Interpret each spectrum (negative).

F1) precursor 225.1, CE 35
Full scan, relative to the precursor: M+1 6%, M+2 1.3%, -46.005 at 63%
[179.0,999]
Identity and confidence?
Ion formula probably C7H13O8-. This scan alone may not settle the call. Retention 1569 s.

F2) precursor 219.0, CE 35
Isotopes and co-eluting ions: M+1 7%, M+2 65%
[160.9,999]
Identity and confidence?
Ion formula C8H5Cl2O3-; adduct and structure open. This scan alone may not settle the call. Retention 1560 s.

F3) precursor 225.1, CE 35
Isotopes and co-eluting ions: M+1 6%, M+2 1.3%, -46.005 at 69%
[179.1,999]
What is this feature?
Ion formula probably C7H13O8-. This scan alone may not settle the call. (p = 0.83). Retention 1561 s.

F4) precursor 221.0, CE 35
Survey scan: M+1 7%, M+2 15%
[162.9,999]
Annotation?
Tentatively 2,4-Dichlorophenoxyacetic acid, O=C(O)COc1ccc(Cl)cc1Cl or a related isomer (C8H6Cl2O3, [M-H]-). The selected precursor is its M+2 isotope peak. (p = 0.57). Retention 1559 s.

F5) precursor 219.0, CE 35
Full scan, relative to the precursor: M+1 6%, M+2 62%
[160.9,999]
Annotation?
Ion formula C8H5Cl2O3-; adduct and structure open. This scan alone may not settle the call. Retention 1573 s.

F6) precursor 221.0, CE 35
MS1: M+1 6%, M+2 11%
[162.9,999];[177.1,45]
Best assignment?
Ion formula probably C8H5Cl2O3-. The selected precursor is its M+2 isotope peak. Retention 1573 s.

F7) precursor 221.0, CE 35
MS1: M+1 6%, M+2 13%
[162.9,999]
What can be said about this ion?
Ion formula C8H5Cl2O3-; adduct and structure open. The selected precursor is its M+2 isotope peak. Retention 1561 s.

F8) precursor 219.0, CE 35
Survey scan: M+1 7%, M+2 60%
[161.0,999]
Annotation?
Ion formula C8H5Cl2O3-; adduct and structure open. This scan alone may not settle the call. Retention 1564 s.

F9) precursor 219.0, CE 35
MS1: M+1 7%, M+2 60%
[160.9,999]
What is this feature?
Ion formula probably C8H5Cl2O3-. This scan alone may not settle the call. Retention 1574 s.

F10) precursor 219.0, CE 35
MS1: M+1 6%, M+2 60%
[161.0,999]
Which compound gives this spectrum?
Ion formula C8H5Cl2O3-; adduct and structure open. This scan alone may not settle the call. Retention 1558 s.

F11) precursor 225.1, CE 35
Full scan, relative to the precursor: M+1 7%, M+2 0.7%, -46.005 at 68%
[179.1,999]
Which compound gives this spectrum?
Ion formula probably C7H13O8-. This scan alone may not settle the call. Retention 1564 s.

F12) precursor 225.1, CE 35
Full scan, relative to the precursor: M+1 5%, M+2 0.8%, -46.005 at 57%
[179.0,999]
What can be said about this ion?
Ion formula probably C7H13O8-. This scan alone may not settle the call. Retention 1554 s.

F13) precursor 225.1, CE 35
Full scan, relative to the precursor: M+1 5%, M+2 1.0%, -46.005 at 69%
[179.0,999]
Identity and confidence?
Ion formula probably C7H13O8-. This scan alone may not settle the call. Retention 1573 s.

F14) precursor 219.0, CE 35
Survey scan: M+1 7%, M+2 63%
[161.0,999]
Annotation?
Ion formula probably C8H5Cl2O3-. Retention 1569 s.

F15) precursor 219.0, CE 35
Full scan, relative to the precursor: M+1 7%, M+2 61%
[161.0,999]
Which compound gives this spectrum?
Ion formula probably C8H5Cl2O3-. This scan alone may not settle the call. Retention 1555 s.

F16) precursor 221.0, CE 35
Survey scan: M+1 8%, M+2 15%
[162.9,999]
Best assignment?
Ion formula probably C8H5Cl2O3-. The selected precursor is its M+2 isotope peak. Retention 1563 s.

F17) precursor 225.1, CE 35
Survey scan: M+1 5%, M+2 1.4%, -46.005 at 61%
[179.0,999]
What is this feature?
Ion formula probably C7H13O8-. This scan alone may not settle the call. Retention 1555 s.

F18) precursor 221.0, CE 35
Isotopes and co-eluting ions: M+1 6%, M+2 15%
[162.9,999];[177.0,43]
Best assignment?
Ion formula C8H5Cl2O3-; adduct and structure open. The selected precursor is its M+2 isotope peak. Retention 1575 s.

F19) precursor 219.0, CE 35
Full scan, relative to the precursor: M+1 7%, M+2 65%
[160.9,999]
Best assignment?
Ion formula C8H5Cl2O3-; adduct and structure open. This scan alone may not settle the call. Retention 1567 s.

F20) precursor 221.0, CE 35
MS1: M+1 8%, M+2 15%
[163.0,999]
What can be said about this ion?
Ion formula C8H5Cl2O3-; adduct and structure open. The selected precursor is its M+2 isotope peak. Retention 1564 s.

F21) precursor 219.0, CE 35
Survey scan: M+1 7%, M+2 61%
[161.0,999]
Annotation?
Ion formula probably C8H5Cl2O3-. Retention 1566 s.

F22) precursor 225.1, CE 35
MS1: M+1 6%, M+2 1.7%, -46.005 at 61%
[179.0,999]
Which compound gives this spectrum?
Ion formula probably C7H13O8-. This scan alone may not settle the call. Retention 1568 s.

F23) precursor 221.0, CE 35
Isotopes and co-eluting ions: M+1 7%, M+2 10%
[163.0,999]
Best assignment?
Ion formula probably C8H5Cl2O3-. The selected precursor is its M+2 isotope peak. Retention 1568 s.

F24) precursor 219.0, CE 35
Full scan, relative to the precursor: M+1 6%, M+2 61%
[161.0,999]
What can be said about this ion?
Ion formula probably C8H5Cl2O3-. Retention 1571 s.

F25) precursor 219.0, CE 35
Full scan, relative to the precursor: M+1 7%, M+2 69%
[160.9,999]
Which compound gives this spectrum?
Ion formula probably C8H5Cl2O3-. This scan alone may not settle the call. Retention 1562 s.

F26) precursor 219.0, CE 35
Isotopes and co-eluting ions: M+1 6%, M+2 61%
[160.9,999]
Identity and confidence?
Ion formula C8H5Cl2O3-; adduct and structure open. This scan alone may not settle the call. Retention 1553 s.

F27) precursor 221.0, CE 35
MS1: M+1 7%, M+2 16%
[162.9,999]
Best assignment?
Ion formula probably C8H5Cl2O3-. The selected precursor is its M+2 isotope peak. Retention 1556 s.

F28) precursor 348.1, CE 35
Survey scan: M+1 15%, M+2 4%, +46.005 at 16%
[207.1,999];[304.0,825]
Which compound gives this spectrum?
Tentatively Ampicillin, CC1(C)SC2C(NC(=O)C(N)c3ccccc3)C(=O)N2C1C(=O)O or a related isomer (C16H19N3O4S, [M-H]-). (p = 0.64). Retention 1572 s.
Ranked candidates for C16H19N3O4S [M-H]-: Ampicillin, CC1(C)SC2C(NC(=O)C(N)c3ccccc3)C(=O)N2C1C(=O)O: 0.36 | Penicillin T, CC1(C)SC2C(NC(=O)Cc3ccc(N)cc3)C(=O)N2C1C(=O)O: 0.04 | something else: 0.60

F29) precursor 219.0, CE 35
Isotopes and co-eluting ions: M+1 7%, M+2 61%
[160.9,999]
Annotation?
Ion formula C8H5Cl2O3-; adduct and structure open. This scan alone may not settle the call. Retention 1557 s.

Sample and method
Listed for the study as a whole: Jatropha curcas, blank sample
MS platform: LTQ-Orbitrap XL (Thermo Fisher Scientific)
Sample metadata: isolate: KDRI2022_SE15_JC0004; organism: Jatropha curcas; tissue: fruit; dev stage: stage 4
Project: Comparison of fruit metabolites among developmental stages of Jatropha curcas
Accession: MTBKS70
